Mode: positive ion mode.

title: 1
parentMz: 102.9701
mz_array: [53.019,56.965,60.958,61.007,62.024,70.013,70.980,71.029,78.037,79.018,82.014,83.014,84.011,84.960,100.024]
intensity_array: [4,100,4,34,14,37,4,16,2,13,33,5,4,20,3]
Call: Mass differences fit H2O to 84.960, CH2O2 to 56.965. It comes off at 1.0 min.

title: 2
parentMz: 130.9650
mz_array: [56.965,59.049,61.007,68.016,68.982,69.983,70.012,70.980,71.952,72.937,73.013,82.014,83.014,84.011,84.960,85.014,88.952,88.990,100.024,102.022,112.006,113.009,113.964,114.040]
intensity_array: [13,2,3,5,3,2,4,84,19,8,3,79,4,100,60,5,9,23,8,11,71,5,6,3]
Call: Reads as calcium adduct ion (CaC3H2NONa+). It comes off at 1.0 min.

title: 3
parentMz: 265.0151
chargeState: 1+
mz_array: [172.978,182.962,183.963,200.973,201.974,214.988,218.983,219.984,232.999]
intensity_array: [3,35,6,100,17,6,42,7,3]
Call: Likely inorganic or metal-containing ion. It comes off at 1.0 min.

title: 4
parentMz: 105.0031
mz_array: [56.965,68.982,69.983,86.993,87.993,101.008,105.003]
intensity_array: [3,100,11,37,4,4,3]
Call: Mass differences fit H2O to 86.993, 2 H2O to 68.982. It comes off at 1.0 min.

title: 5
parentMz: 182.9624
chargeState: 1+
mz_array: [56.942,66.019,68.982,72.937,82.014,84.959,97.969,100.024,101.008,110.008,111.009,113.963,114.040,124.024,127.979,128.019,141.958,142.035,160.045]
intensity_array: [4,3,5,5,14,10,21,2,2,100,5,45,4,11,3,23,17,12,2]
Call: Likely inorganic or metal-containing ion. A better scan would help confirm this. It comes off at 1.0 min.

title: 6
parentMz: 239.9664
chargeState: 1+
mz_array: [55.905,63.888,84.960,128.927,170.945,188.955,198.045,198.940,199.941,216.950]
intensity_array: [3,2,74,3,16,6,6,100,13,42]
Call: Likely inorganic or metal-containing ion. It comes off at 1.0 min.

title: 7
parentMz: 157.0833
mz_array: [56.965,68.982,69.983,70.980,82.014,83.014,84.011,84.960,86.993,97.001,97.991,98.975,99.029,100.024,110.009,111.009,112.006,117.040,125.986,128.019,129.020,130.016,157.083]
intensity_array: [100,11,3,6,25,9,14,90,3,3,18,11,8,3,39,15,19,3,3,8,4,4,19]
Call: Composition C6H14NaO3+; not identified further. This ion alone may not settle the call. Much of the strong signal is not assigned to this ion. It comes off at 1.0 min.

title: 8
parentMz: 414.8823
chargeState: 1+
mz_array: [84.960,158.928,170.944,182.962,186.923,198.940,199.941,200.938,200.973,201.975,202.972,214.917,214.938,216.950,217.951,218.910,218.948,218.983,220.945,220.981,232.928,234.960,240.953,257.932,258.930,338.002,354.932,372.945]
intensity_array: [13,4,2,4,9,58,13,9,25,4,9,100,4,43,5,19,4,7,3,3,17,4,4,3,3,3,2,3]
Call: Likely inorganic or metal-containing ion. It comes off at 1.1 min.

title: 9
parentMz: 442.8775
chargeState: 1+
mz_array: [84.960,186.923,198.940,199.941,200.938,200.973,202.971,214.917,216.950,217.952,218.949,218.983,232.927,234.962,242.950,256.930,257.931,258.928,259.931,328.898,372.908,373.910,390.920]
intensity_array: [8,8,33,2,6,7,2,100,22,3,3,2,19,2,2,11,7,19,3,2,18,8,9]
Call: Likely inorganic or metal-containing ion. It comes off at 1.1 min.

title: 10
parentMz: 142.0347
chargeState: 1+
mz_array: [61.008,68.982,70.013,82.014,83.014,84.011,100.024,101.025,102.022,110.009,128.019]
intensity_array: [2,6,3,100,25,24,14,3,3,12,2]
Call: Mass differences fit CH4O to 110.009, C2H2O to 100.024, C2H4O2 to 82.014. It comes off at 1.1 min.

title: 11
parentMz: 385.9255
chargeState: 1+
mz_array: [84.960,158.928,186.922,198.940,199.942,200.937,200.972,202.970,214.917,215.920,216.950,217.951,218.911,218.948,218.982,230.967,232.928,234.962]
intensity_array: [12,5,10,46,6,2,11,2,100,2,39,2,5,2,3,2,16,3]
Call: Likely inorganic or metal-containing ion. It comes off at 1.1 min.

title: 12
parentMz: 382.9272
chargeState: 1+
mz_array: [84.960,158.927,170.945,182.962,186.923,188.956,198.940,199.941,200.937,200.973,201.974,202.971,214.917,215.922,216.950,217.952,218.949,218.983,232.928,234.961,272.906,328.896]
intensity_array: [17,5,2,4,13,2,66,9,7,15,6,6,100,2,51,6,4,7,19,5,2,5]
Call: Likely inorganic or metal-containing ion. It comes off at 1.1 min.

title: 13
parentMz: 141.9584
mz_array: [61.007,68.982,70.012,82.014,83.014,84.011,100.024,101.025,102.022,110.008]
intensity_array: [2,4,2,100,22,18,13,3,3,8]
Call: Reads as iron adduct ion (FeC3H4NO2+). A better scan would help confirm this. It comes off at 1.1 min.

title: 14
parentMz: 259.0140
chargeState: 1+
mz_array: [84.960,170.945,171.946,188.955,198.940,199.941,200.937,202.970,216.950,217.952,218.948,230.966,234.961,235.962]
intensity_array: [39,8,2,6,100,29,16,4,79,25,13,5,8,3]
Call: Likely inorganic or metal-containing ion. It comes off at 1.1 min.

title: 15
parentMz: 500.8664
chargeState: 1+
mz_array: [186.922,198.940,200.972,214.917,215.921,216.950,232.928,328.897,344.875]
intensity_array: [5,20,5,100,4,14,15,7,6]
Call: Likely inorganic or metal-containing ion. It comes off at 1.1 min.

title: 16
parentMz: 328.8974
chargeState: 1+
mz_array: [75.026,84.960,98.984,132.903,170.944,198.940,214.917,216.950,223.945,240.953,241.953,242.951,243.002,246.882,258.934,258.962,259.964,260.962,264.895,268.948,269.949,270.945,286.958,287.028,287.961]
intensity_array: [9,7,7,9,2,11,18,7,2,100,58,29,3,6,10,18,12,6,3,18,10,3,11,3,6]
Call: Likely inorganic or metal-containing ion. It comes off at 1.1 min.

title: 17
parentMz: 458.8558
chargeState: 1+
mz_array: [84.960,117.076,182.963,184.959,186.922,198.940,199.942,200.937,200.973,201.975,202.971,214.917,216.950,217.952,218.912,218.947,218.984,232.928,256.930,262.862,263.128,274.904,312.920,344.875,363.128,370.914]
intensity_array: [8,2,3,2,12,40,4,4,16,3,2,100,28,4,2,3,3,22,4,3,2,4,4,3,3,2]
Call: Likely inorganic or metal-containing ion. It comes off at 1.1 min.

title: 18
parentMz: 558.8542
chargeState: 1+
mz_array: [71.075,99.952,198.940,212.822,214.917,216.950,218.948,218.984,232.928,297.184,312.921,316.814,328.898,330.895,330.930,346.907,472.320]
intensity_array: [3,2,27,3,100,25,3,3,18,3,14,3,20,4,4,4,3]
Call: Likely inorganic or metal-containing ion. It comes off at 1.1 min.

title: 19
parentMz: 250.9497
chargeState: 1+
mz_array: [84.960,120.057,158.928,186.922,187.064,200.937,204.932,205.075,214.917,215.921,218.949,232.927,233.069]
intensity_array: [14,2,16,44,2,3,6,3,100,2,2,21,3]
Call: Likely inorganic or metal-containing ion. It comes off at 1.1 min.

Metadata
Organisms in the study include: Aspergillaceae sp., Meruliaceae sp.
MS platform: Q Exactive Plus
Study design: Thirty wood species were naturally inoculated, wetted and held at high humidity to study microbial growth. Ethanol swab extracts of the microbial growth (SE) and methanol/water extracts of unwetted wood shavings (WS) were analysed by LC-MS/MS to relate wood chemistry to microbial growth.
Material: unwetted wood shavings
Extract: 50/50 methanol/water
Dataset: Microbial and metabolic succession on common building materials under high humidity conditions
